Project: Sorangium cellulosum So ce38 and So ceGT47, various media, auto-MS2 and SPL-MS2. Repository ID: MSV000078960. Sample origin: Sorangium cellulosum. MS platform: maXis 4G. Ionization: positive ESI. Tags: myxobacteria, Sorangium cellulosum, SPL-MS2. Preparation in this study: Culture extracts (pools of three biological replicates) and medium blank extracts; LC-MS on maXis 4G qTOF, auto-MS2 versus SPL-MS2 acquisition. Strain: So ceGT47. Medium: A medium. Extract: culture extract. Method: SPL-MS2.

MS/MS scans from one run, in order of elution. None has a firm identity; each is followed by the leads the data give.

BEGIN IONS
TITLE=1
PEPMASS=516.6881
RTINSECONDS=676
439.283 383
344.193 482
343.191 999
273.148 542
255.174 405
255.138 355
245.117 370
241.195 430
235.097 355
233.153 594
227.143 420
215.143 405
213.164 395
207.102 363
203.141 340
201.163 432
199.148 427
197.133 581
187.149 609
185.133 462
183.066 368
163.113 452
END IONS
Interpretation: Low-mass fragments fit 163.113 C11H15O+. No confident formula. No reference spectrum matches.

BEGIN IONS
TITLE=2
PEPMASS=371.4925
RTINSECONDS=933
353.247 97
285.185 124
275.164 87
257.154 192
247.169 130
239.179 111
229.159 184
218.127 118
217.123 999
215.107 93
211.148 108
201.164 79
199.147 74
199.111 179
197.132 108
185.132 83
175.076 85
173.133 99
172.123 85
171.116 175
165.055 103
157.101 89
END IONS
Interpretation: Low-mass fragments fit 171.116 C13H15+, 157.101 C12H13+. No confident formula. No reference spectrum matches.
